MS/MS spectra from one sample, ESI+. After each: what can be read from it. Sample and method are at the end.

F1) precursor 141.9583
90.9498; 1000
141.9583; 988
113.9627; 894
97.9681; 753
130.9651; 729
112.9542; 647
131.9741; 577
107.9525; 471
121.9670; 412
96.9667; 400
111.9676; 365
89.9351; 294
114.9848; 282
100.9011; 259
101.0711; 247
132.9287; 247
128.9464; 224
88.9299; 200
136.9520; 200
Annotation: Likely inorganic or metal-containing ion. It comes off at 5.1 min.

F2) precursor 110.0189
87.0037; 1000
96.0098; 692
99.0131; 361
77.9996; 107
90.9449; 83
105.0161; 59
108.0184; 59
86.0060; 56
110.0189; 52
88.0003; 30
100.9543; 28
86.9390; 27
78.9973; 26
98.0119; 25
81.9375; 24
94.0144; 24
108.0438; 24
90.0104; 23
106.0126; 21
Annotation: Reads as magnesium adduct ion (MgC2H7O2Na+). It comes off at 2.2 min.

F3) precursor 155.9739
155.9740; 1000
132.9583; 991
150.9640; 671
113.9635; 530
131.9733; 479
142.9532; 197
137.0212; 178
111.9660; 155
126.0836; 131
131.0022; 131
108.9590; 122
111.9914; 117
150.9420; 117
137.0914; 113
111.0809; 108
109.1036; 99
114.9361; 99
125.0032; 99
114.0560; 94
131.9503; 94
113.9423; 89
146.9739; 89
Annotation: Likely inorganic or metal-containing ion. This scan alone may not settle the call. It comes off at 2.6 min.

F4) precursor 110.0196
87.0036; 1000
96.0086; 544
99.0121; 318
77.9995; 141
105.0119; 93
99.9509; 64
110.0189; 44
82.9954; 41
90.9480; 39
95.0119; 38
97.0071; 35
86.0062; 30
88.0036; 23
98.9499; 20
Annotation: Reads as magnesium adduct ion (MgC2H7O2Na+). It comes off at 3.7 min.

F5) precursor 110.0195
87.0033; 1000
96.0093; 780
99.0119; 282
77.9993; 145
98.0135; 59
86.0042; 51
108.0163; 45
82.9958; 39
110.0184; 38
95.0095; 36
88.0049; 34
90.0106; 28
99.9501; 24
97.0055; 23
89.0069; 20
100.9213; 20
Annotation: Reads as magnesium adduct ion (MgC2H7O2Na+). It comes off at 4.9 min.

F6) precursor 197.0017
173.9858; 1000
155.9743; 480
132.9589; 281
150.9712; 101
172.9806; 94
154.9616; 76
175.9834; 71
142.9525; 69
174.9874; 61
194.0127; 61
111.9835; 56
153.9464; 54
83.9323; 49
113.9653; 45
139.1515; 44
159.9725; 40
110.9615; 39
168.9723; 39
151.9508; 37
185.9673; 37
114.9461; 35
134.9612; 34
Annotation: Likely inorganic or metal-containing ion. It comes off at 3.2 min.

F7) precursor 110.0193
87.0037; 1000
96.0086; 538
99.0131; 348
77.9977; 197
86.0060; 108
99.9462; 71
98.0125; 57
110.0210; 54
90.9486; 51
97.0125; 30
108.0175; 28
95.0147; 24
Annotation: Reads as magnesium adduct ion (MgC2H7O2Na+). It comes off at 5.7 min.

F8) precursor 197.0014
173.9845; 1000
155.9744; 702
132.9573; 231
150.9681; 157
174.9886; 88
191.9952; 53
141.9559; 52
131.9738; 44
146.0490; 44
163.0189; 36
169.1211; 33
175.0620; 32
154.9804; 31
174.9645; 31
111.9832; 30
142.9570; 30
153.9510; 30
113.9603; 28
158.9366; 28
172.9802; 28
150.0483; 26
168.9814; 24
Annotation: Likely inorganic or metal-containing ion. It comes off at 4.5 min.

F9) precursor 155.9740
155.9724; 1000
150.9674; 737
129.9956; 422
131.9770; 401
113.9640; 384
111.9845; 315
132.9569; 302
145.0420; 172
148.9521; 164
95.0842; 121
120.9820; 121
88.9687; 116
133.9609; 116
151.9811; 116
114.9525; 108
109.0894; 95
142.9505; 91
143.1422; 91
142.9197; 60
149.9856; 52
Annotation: Likely inorganic or metal-containing ion. It comes off at 3.1 min.

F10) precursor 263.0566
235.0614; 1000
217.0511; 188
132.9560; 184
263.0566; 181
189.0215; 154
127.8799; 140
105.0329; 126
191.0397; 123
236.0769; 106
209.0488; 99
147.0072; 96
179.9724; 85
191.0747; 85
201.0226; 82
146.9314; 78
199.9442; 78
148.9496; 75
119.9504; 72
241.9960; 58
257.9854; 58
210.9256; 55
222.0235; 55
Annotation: Mass differences fit CO to 235.0614, CH2O2 to 217.0511. Ranked ion formulas (unconfirmed): C10H15O6S+ (57% of fragment height). It comes off at 2.5 min.

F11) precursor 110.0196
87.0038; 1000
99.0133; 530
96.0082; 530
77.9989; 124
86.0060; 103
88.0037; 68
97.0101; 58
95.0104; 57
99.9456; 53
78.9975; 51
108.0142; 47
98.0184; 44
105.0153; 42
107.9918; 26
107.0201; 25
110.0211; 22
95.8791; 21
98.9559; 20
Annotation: Reads as magnesium adduct ion (MgC2H7O2Na+). It comes off at 4.3 min.

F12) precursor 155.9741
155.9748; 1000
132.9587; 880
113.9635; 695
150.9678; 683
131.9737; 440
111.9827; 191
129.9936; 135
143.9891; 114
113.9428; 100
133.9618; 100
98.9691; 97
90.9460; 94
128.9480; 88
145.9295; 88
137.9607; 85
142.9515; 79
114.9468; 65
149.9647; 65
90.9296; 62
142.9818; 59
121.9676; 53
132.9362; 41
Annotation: Likely inorganic or metal-containing ion. It comes off at 6.3 min.

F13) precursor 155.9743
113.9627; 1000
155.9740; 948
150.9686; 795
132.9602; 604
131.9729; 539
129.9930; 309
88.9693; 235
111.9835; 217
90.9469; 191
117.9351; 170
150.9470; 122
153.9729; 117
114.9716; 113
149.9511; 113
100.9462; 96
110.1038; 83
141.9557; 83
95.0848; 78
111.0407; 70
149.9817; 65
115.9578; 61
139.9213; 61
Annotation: Likely inorganic or metal-containing ion. It comes off at 5.3 min.

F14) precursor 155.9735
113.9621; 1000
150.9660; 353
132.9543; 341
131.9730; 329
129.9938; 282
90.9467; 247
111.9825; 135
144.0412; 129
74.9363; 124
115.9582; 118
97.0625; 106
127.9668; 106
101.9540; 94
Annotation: Likely inorganic or metal-containing ion. It comes off at 1.6 min.

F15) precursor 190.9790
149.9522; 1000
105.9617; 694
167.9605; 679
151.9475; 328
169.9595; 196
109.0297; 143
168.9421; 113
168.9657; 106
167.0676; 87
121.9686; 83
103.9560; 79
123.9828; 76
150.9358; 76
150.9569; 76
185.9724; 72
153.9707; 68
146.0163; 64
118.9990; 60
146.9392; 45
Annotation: Likely inorganic or metal-containing ion. It comes off at 1.8 min.

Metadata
Instrument: maXis 4G
Sample metadata: run type: blank
Study: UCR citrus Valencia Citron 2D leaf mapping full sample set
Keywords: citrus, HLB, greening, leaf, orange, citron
